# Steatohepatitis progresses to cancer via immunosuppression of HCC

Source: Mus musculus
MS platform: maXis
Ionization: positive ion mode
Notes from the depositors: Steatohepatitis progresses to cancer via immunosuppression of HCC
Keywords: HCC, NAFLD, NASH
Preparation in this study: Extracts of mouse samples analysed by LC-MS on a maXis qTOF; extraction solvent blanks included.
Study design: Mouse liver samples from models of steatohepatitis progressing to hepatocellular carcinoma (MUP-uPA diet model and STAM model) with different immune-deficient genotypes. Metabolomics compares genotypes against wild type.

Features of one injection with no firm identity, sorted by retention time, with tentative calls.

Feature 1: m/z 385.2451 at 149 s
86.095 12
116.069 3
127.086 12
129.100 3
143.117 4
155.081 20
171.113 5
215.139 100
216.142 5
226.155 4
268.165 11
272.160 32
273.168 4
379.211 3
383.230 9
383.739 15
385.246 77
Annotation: Candidate ion formulas, none certain: C18H33N4O5+ 0.78. The first would be C18H32N4O5 as [M+H]+. If C18H33N4O5+: fragment formulas: 272.160 C12H22N3O4+, 215.139 C10H19N2O3+. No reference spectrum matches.

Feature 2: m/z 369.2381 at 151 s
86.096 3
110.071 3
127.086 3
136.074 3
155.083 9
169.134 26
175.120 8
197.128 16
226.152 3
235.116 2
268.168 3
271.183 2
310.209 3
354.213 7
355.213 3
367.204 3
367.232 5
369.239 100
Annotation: Small ions: 169.134 C9H17N2O+, 110.071 C5H8N3+, 86.096 C5H12N+. Formula: undetermined. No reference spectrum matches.

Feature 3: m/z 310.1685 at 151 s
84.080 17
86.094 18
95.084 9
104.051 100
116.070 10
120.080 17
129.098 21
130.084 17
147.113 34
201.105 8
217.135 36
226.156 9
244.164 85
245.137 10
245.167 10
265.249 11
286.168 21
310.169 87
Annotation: Small ions: 120.080 C8H10N+, 116.070 C5H10NO2+, 84.080 C5H10N+. Formula: undetermined. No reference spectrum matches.

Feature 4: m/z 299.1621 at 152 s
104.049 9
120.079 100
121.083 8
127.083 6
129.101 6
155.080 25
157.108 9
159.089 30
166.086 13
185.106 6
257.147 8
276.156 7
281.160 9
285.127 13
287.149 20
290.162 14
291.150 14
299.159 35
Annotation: Small ions: 104.049 C7H6N+. Formula: undetermined. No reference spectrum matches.

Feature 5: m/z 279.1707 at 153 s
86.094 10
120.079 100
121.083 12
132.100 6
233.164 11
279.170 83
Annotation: Neutral losses: CH2O2 to 233.164. [M+H]+ of C15H22N2O3; a weak lead is H-Leu-Phe-OH, CC(C)CC(N)C(=O)NC(Cc1ccccc1)C(=O)O or something close to it. Class: Carboxylic acids and derivatives. This scan alone may not settle the call. Confidence 0.54.
Chance of each structure for C15H22N2O3 [M+H]+: H-Leu-Phe-OH, CC(C)CC(N)C(=O)NC(Cc1ccccc1)C(=O)O, p=0.16; 2-(2-aminohexanoylamino)-3-phenylpropanoic acid, CCCCC(N)C(=O)NC(Cc1ccccc1)C(=O)O, p=0.05; H-Ile-Phe, CCC(C)C(N)C(=O)NC(Cc1ccccc1)C(=O)O, p=0.03; not listed, p=0.76

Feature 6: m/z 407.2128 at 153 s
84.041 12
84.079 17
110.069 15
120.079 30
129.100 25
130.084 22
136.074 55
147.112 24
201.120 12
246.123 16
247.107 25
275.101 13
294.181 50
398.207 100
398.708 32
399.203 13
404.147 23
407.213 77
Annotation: Small ions: 147.112 C6H15N2O2+. Formula: undetermined. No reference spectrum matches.

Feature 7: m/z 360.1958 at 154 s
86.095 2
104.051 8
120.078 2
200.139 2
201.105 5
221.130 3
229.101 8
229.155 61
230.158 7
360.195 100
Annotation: Fragment formulas: 229.155 C11H21N2O3+, 201.105 C9H17N2OS+. Likely formula C16H29N3O4S ([M+H]+, ion C16H30N3O4S+). Confidence 0.92.
Chance of each structure for C16H29N3O4S [M+H]+: Met-Pro-Ile, CCC(C)C(NC(=O)C1CCCN1C(=O)C(N)CCSC)C(=O)O, p=0.26; Met-Pro-Leu, CSCCC(N)C(=O)N1CCCC1C(=O)NC(CC(C)C)C(=O)O, p=0.21; not listed, p=0.53

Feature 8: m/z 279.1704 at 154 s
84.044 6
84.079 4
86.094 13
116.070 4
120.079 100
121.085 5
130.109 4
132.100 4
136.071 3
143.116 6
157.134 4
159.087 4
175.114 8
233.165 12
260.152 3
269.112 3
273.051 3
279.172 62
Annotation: Neutral losses: CH2O2 to 233.165. Small ions: 84.044 C4H6NO+. Formula: undetermined. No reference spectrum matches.

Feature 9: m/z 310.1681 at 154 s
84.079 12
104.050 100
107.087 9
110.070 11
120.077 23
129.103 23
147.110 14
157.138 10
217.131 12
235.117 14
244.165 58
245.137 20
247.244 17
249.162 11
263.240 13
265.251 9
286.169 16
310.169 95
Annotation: Small ions: 110.070 C5H8N3+. Formula: undetermined. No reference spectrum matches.

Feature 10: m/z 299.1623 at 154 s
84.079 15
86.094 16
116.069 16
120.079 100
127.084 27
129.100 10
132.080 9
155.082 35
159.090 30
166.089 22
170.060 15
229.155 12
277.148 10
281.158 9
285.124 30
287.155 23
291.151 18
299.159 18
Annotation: Small ions: 132.080 C9H10N+. Formula: undetermined. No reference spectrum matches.

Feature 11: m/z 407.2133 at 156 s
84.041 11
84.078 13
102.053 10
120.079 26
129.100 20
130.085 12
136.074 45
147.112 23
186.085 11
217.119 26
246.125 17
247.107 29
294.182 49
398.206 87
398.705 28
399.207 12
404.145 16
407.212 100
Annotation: Small ions: 147.112 C6H15N2O2+. Formula: undetermined. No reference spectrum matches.

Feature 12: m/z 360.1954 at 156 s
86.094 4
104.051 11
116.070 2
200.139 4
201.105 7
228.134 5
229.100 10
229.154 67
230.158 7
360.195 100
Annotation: Peaks explained: 229.154 C11H21N2O3+, 229.100 C10H17N2O2S+, 228.134 C10H18N3O3+, 201.105 C9H17N2OS+. Likely formula C16H29N3O4S ([M+H]+, ion C16H30N3O4S+). Confidence 0.92.
Chance of each structure for C16H29N3O4S [M+H]+: Met-Pro-Ile, CCC(C)C(NC(=O)C1CCCN1C(=O)C(N)CCSC)C(=O)O, p=0.26; Met-Pro-Leu, CSCCC(N)C(=O)N1CCCC1C(=O)NC(CC(C)C)C(=O)O, p=0.21; not listed, p=0.53

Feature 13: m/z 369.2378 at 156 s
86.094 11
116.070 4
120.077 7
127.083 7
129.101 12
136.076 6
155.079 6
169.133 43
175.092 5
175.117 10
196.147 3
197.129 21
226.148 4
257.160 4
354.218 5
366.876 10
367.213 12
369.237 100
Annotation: Small ions: 136.076 C8H10NO+, 116.070 C5H10NO2+. Candidate ion formulas, none certain: C19H33N2O5+ 0.12. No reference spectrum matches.

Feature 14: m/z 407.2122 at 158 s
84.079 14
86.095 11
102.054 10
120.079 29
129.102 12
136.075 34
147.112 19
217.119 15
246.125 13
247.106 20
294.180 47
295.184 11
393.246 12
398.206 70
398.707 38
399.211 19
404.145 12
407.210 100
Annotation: Small ions: 147.112 C6H15N2O2+, 136.075 C8H10NO+, 129.102 C6H13N2O+. Formula: undetermined. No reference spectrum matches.

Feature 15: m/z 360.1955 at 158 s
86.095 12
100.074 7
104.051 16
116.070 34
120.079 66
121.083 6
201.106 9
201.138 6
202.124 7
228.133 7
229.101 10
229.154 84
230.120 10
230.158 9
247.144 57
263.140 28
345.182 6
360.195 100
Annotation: Likely formula C16H29N3O4S ([M+H]+, ion C16H30N3O4S+). This scan alone may not settle the call. Confidence 0.87.
Chance of each structure for C16H29N3O4S [M+H]+: Met-Pro-Ile, CCC(C)C(NC(=O)C1CCCN1C(=O)C(N)CCSC)C(=O)O, p=0.21; Met-Pro-Leu, CSCCC(N)C(=O)N1CCCC1C(=O)NC(CC(C)C)C(=O)O, p=0.17; not listed, p=0.62

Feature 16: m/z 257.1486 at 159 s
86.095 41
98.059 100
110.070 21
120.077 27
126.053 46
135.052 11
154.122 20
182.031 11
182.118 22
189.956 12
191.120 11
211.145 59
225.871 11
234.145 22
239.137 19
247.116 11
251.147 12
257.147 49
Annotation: Neutral losses: H2O to 239.137. Ion formula C12H21N2O4+; adduct and structure open. This scan alone may not settle the call.

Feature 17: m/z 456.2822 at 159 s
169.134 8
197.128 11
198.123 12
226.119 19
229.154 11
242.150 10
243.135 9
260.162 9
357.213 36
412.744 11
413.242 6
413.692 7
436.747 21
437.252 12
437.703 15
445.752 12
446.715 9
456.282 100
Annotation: Best ion formula, uncertain: C21H38N5O6+. Confidence 0.51.

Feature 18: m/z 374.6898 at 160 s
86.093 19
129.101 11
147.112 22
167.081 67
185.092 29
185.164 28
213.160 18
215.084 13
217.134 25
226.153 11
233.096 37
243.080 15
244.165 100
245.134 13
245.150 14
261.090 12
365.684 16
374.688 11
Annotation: Small ions: 167.081 C8H11N2O2+, 147.112 C6H15N2O2+. Formula: undetermined. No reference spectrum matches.

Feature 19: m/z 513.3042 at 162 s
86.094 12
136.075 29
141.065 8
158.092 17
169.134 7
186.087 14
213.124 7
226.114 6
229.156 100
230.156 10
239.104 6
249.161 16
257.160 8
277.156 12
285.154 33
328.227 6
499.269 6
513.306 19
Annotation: Best ion formula, uncertain: C23H41N6O7+. Confidence 0.73.

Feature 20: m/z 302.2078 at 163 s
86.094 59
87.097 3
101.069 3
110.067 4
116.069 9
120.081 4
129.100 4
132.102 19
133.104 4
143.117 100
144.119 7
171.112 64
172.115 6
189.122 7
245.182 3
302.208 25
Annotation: Likely formula C14H27N3O4 ([M+H]+, ion C14H28N3O4+). This scan alone may not settle the call. Confidence 0.93.
Chance of each structure for C14H27N3O4 [M+H]+: Gly-Leu-Ile, CCC(C)C(NC(=O)C(CC(C)C)NC(=O)CN)C(=O)O, p=0.06; Gly-Leu-Leu, CC(C)CC(NC(=O)C(CC(C)C)NC(=O)CN)C(=O)O, p=0.05; CC(C)CC(N)C(=O)NCC(=O)NC(CC(C)C)C(=O)O, p=0.04; Gly-Ile-Leu, CCC(C)C(NC(=O)CN)C(=O)NC(CC(C)C)C(=O)O, p=0.04; Gly-Ile-Ile, CCC(C)C(NC(=O)C(NC(=O)CN)C(C)CC)C(=O)O, p=0.04; not listed, p=0.77

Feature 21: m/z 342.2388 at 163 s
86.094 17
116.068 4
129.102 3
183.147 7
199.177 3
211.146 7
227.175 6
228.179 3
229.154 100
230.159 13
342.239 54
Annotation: [M+H]+ of C17H31N3O4; a weak lead is diprotin A, CCC(C)C(N)C(=O)N1CCCC1C(=O)NC(C(=O)O)C(C)CC or something close to it. This scan alone may not settle the call. Confidence 0.58.
Chance of each structure for C17H31N3O4 [M+H]+: diprotin A, CCC(C)C(N)C(=O)N1CCCC1C(=O)NC(C(=O)O)C(C)CC, p=0.14; not listed, p=0.86

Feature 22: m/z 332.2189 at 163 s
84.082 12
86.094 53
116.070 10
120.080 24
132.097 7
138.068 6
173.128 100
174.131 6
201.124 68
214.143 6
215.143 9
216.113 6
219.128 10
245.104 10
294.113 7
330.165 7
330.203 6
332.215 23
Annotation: Likely formula C15H29N3O5 ([M+H]+, ion C15H30N3O5+). This scan alone may not settle the call. Confidence 0.92.
Chance of each structure for C15H29N3O5 [M+H]+: Ile-Ser-Ile, CCC(C)C(N)C(=O)NC(CO)C(=O)NC(C(=O)O)C(C)CC, p=0.10; Leu-Ser-Leu, CC(C)CC(N)C(=O)NC(CO)C(=O)NC(CC(C)C)C(=O)O, p=0.05; Ile-Ser-Leu, CCC(C)C(N)C(=O)NC(CO)C(=O)NC(CC(C)C)C(=O)O, p=0.04; Leu-Ser-Ile, CCC(C)C(NC(=O)C(CO)NC(=O)C(N)CC(C)C)C(=O)O, p=0.04; not listed, p=0.77

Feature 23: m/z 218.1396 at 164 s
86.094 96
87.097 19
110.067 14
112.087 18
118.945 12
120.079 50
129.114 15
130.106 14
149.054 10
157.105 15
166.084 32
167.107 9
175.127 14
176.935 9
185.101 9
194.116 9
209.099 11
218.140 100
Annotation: Formula: undetermined. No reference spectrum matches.

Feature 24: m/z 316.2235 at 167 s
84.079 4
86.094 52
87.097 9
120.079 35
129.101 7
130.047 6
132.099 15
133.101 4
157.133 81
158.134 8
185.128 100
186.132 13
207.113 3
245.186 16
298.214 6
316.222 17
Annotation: Best ion formula, uncertain: C15H30N3O4+. This scan alone may not settle the call. Confidence 0.73.
Chance of each structure for C15H29N3O4 [M+H]+: Leu-Ala-Leu, CC(C)CC(N)C(=O)NC(C)C(=O)NC(CC(C)C)C(=O)O, p=0.11; Ala-Ile-Ile, CCC(C)C(NC(=O)C(NC(=O)C(C)N)C(C)CC)C(=O)O, p=0.03; Ile-Ala-Ile, CCC(C)C(N)C(=O)NC(C)C(=O)NC(C(=O)O)C(C)CC, p=0.03; not listed, p=0.83

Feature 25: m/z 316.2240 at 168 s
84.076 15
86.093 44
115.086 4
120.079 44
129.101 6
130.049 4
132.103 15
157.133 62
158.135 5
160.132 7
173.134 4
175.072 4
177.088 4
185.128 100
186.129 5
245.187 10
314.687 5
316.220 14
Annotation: Best ion formula, uncertain: C15H30N3O4+. This scan alone may not settle the call. Confidence 0.73.
Chance of each structure for C15H29N3O4 [M+H]+: Leu-Ala-Leu, CC(C)CC(N)C(=O)NC(C)C(=O)NC(CC(C)C)C(=O)O, p=0.11; Ala-Ile-Ile, CCC(C)C(NC(=O)C(NC(=O)C(C)N)C(C)CC)C(=O)O, p=0.03; Ile-Ala-Ile, CCC(C)C(N)C(=O)NC(C)C(=O)NC(C(=O)O)C(C)CC, p=0.03; not listed, p=0.83
